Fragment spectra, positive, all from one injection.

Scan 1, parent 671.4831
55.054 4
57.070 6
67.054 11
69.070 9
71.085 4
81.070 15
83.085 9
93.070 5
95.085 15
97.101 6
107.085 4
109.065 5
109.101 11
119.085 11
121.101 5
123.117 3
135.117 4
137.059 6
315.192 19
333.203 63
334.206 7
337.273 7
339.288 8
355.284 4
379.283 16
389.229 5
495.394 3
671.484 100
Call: Candidate ion formulas, none certain: C39H68NaO7+, score 0.14. Low-mass fragments fit 137.059 C8H9O2+, 135.117 C10H15+, 123.117 C9H15+, 119.085 C9H11+, 109.101 C8H13+, 109.065 C7H9O+, 107.085 C8H11+, 97.101 C7H13+, 95.085 C7H11+, 93.070 C7H9+, 83.085 C6H11+, 81.070 C6H9+, 71.085 C5H11+, 69.070 C5H9+, 67.054 C5H7+, 57.070 C4H9+, 55.054 C4H7+. Eluted at 589 s.

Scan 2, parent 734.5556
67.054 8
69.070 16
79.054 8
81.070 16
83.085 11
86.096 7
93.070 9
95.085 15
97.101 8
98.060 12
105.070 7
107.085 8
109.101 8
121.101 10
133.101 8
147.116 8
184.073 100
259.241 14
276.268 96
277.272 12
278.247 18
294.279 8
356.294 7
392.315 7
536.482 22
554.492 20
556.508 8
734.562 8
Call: Mass differences fit C6H12O6 to 554.492. Low-mass fragments fit 147.116 C11H15+, 133.101 C10H13+, 109.101 C8H13+, 107.085 C8H11+, 105.070 C8H9+, 98.060 C5H8NO+, 97.101 C7H13+, 95.085 C7H11+, 93.070 C7H9+, 86.096 C5H12N+, 83.085 C6H11+, 81.070 C6H9+, 79.054 C6H7+, 69.070 C5H9+, 67.054 C5H7+. Eluted at 584 s.

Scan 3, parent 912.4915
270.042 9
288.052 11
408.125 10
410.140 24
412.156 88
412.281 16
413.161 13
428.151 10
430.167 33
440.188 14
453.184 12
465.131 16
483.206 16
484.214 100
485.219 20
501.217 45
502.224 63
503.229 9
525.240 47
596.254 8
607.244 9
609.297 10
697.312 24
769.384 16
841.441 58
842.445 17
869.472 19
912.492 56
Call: No confident match or formula. Eluted at 589 s.

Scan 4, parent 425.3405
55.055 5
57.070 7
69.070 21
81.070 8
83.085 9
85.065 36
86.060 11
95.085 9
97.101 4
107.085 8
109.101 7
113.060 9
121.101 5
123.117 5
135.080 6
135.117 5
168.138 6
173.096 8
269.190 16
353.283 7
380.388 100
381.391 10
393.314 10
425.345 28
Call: Composition C29H45O2+; not identified further. Eluted at 579 s.

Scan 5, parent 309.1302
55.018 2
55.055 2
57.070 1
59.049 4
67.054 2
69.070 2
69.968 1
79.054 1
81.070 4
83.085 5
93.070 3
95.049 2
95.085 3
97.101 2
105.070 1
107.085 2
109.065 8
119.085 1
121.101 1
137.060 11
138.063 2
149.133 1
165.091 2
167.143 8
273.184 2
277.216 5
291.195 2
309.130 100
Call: Ion formula probably C14H22NaO6+. Eluted at 592 s.
Peak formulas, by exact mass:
  55.018 C3H3O+
  55.055 C4H7+
  57.070 C4H9+
  59.049 C3H7O+
  67.054 C5H7+
  69.070 C5H9+
  79.054 C6H7+
  81.070 C6H9+
  83.085 C6H11+
  93.070 C7H9+
  95.049 C6H7O+
  95.085 C7H11+
  97.101 C7H13+
  105.070 C8H9+
  107.085 C8H11+
  109.065 C7H9O+
  119.085 C9H11+
  137.060 C8H9O2+
  149.133 C11H17+
  165.091 C10H13O2+
  167.143 C11H19O+
  309.130 C14H22NaO6+ (precursor)

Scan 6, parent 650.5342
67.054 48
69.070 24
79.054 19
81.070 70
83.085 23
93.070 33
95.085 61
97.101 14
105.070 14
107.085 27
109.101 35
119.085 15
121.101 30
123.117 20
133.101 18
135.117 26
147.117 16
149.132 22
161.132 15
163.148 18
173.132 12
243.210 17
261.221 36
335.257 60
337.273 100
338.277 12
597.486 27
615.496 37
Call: Ion formula probably C39H72NO6+. Eluted at 591 s.
Peak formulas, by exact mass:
  67.054 C5H7+
  69.070 C5H9+
  79.054 C6H7+
  81.070 C6H9+
  83.085 C6H11+
  93.070 C7H9+
  95.085 C7H11+
  97.101 C7H13+
  105.070 C8H9+
  107.085 C8H11+
  109.101 C8H13+
  119.085 C9H11+
  123.117 C9H15+
  133.101 C10H13+
  135.117 C10H15+
  147.117 C11H15+
  149.132 C11H17+
  161.132 C12H17+
  163.148 C12H19+
  173.132 C13H17+
  243.210 C18H27+
  261.221 C18H29O+
  335.257 C21H35O3+
  337.273 C21H37O3+
  597.486 C39H65O4+
  615.496 C39H67O5+

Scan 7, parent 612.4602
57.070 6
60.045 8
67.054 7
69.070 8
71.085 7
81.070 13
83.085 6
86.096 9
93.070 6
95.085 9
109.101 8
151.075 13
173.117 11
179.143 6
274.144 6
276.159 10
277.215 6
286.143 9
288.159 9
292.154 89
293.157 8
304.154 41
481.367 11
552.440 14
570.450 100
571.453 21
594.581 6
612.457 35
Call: Candidate ion formulas, none certain: C38H62NO5+, score 0.70. Assuming C38H62NO5+: fragments: 570.450 C36H60NO4+, 552.440 C36H58NO3+, 481.367 C32H49O3+, 304.154 C17H22NO4+, 292.154 C16H22NO4+, 288.159 C17H22NO3+, 286.143 C17H20NO3+, 277.215 C18H29O2+, 276.159 C16H22NO3+, 274.144 C16H20NO3+, 179.143 C12H19O+, 173.117 C9H17O3+, 151.075 C9H11O2+, 109.101 C8H13+, 95.085 C7H11+, 93.070 C7H9+, 83.085 C6H11+, 81.070 C6H9+, 71.085 C5H11+, 69.070 C5H9+, 67.054 C5H7+, 57.070 C4H9+. Mass differences fit C2H2O to 570.450, C2H4O2 to 552.440. Eluted at 584 s.

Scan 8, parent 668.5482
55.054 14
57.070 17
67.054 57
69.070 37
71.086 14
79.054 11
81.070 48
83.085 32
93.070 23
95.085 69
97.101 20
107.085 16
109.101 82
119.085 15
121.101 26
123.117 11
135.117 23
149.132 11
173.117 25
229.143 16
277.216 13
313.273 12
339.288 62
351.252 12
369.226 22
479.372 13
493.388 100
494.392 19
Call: Low-mass fragments fit 173.117 C9H17O3+, 149.132 C11H17+, 135.117 C10H15+, 123.117 C9H15+, 119.085 C9H11+, 109.101 C8H13+, 107.085 C8H11+, 97.101 C7H13+, 95.085 C7H11+, 93.070 C7H9+, 83.085 C6H11+, 81.070 C6H9+, 79.054 C6H7+, 71.086 C5H11+, 69.070 C5H9+, 67.054 C5H7+, 57.070 C4H9+, 55.054 C4H7+. Eluted at 588 s.

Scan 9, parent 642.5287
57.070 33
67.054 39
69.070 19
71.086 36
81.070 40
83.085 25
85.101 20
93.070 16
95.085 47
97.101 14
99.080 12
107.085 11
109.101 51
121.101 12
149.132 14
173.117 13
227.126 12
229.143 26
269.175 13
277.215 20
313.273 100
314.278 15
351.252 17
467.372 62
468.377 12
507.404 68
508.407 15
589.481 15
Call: Ion formula probably C37H72NO7+. Eluted at 592 s.
Peak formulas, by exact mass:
  57.070 C4H9+
  67.054 C5H7+
  69.070 C5H9+
  71.086 C5H11+
  81.070 C6H9+
  83.085 C6H11+
  85.101 C6H13+
  93.070 C7H9+
  95.085 C7H11+
  97.101 C7H13+
  99.080 C6H11O+
  107.085 C8H11+
  109.101 C8H13+
  149.132 C11H17+
  173.117 C9H17O3+
  229.143 C12H21O4+
  269.175 C15H25O4+
  277.215 C18H29O2+
  313.273 C19H37O3+
  351.252 C21H35O4+
  467.372 C28H51O5+
  589.481 C37H65O5+

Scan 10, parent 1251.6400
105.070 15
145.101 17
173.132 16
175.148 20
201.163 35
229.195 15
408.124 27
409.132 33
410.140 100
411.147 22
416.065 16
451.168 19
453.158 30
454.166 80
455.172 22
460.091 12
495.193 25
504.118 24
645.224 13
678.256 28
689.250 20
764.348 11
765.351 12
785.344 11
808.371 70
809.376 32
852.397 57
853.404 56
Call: Low-mass fragments fit 173.132 C13H17+, 145.101 C11H13+, 105.070 C8H9+. Eluted at 590 s.

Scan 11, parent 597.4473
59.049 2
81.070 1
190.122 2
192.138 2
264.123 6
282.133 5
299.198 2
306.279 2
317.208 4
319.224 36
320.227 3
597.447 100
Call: Ion formula probably C36H62NaO5+. Eluted at 582 s.
Peak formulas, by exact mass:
  59.049 C3H7O+
  81.070 C6H9+
  299.198 C18H28NaO2+
  317.208 C18H30NaO3+
  319.224 C18H32NaO3+
  597.447 C36H62NaO5+ (precursor)

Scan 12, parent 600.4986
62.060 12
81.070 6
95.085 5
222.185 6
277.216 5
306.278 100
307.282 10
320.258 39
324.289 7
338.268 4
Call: Candidate ion formulas, none certain: C38H66NO4+, score 0.56. Assuming C38H66NO4+: fragments: 338.268 C20H36NO3+, 324.289 C20H38NO2+, 320.258 C20H34NO2+, 306.278 C20H36NO+, 277.216 C18H29O2+, 222.185 C14H24NO+, 95.085 C7H11+, 81.070 C6H9+. Eluted at 589 s.

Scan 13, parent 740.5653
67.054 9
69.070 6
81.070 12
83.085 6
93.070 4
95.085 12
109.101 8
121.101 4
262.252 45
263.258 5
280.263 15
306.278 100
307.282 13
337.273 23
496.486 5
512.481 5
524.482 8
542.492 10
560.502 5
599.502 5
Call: Likely the lipid HexCer 36:3;O3 (C42H77NO9, [M+H]+). This scan alone may not settle the call. Eluted at 591 s.
Peak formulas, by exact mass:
  67.054 C5H7+
  69.070 C5H9+
  81.070 C6H9+
  83.085 C6H11+
  93.070 C7H9+
  95.085 C7H11+
  109.101 C8H13+
  262.252 C18H32N+
  280.263 C18H34NO+
  306.278 C20H36NO+
  337.273 C21H37O3+
  496.486 C35H62N+
  512.481 C35H62NO+
  542.492 C36H64NO2+
  560.502 C36H66NO3+
  599.502 C39H67O4+

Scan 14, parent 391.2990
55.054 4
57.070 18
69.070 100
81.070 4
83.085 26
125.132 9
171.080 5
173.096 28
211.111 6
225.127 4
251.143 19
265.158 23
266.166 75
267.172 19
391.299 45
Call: Candidate ion formulas, none certain: C28H39O+, score 0.79. Assuming C28H39O+: assigned ions: 265.158 C19H21O+, 251.143 C18H19O+, 225.127 C16H17O+, 211.111 C15H15O+, 173.096 C12H13O+, 171.080 C12H11O+, 125.132 C9H17+, 83.085 C6H11+, 81.070 C6H9+, 69.070 C5H9+, 57.070 C4H9+, 55.054 C4H7+. Eluted at 580 s.

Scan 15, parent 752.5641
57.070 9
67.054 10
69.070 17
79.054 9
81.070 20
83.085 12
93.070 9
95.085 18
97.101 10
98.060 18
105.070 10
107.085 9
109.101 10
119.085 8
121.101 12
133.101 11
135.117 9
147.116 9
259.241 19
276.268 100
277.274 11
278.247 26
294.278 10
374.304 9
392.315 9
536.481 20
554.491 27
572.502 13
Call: Tentatively the lipid HexCer 37:4;O3 (C43H77NO9, [M+H]+). Eluted at 583 s.
Peak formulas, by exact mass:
  57.070 C4H9+
  67.054 C5H7+
  69.070 C5H9+
  79.054 C6H7+
  81.070 C6H9+
  83.085 C6H11+
  93.070 C7H9+
  95.085 C7H11+
  97.101 C7H13+
  98.060 C5H8NO+
  105.070 C8H9+
  107.085 C8H11+
  109.101 C8H13+
  119.085 C9H11+
  133.101 C10H13+
  135.117 C10H15+
  147.116 C11H15+
  259.241 C19H31+
  276.268 C19H34N+
  278.247 C18H32NO+
  294.278 C19H36NO+
  374.304 C24H40NO2+
  392.315 C24H42NO3+
  554.491 C37H64NO2+
  572.502 C37H66NO3+

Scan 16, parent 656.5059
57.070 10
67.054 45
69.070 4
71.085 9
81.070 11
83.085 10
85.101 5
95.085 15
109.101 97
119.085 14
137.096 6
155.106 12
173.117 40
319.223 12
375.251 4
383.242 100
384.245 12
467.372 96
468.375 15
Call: Ion formula probably C37H70NO8+. Eluted at 592 s.
Peak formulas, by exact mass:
  57.070 C4H9+
  67.054 C5H7+
  69.070 C5H9+
  71.085 C5H11+
  81.070 C6H9+
  83.085 C6H11+
  85.101 C6H13+
  95.085 C7H11+
  109.101 C8H13+
  119.085 C9H11+
  137.096 C9H13O+
  155.106 C9H15O2+
  173.117 C9H17O3+
  383.242 C21H35O6+
  467.372 C28H51O5+

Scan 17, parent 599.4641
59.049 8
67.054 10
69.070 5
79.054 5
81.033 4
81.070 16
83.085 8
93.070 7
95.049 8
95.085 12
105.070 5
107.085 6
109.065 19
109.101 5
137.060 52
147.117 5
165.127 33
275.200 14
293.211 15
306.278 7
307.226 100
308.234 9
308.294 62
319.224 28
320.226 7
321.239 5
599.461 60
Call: Ion formula probably C36H64NaO5+. Eluted at 581 s.
Peak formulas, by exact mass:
  59.049 C3H7O+
  67.054 C5H7+
  69.070 C5H9+
  79.054 C6H7+
  81.033 C5H5O+
  81.070 C6H9+
  83.085 C6H11+
  93.070 C7H9+
  95.049 C6H7O+
  95.085 C7H11+
  105.070 C8H9+
  107.085 C8H11+
  109.065 C7H9O+
  109.101 C8H13+
  137.060 C8H9O2+
  147.117 C11H15+
  165.127 C11H17O+
  275.200 C18H27O2+
  293.211 C18H29O3+
  307.226 C19H31O3+
  319.224 C18H32NaO3+
  321.239 C18H34NaO3+
  599.461 C36H64NaO5+ (precursor)

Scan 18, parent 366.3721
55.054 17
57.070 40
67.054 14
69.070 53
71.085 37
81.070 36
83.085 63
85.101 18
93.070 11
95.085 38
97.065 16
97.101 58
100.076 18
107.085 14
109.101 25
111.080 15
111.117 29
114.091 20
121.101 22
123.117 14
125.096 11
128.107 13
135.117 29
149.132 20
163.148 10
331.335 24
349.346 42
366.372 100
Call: C24H48NO+; most likely C24H47NO as [M+H]+. No structure assigned. Likely class: Fatty Acyls. Eluted at 589 s.
Peak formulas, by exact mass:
  55.054 C4H7+
  57.070 C4H9+
  67.054 C5H7+
  69.070 C5H9+
  71.085 C5H11+
  81.070 C6H9+
  83.085 C6H11+
  85.101 C6H13+
  93.070 C7H9+
  95.085 C7H11+
  97.065 C6H9O+
  97.101 C7H13+
  100.076 C5H10NO+
  107.085 C8H11+
  109.101 C8H13+
  111.080 C7H11O+
  111.117 C8H15+
  114.091 C6H12NO+
  123.117 C9H15+
  125.096 C8H13O+
  128.107 C7H14NO+
  135.117 C10H15+
  149.132 C11H17+
  163.148 C12H19+
  331.335 C24H43+
  349.346 C24H45O+
  366.372 C24H48NO+ (precursor)

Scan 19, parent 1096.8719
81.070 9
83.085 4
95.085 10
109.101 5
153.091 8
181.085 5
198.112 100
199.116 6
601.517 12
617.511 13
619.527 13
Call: Low-mass fragments fit 109.101 C8H13+, 95.085 C7H11+, 81.070 C6H9+. Eluted at 585 s.

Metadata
Source: Alternaria
Mass spectrometer: Q Exactive
Study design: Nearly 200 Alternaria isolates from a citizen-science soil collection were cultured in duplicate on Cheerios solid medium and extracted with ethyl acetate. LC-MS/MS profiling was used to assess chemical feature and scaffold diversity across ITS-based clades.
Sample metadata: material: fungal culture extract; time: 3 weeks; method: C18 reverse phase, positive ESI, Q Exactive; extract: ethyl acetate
Dataset: Chemical and Genetic Fungal Diversity
Tags: LCMS, ALTERNARIA
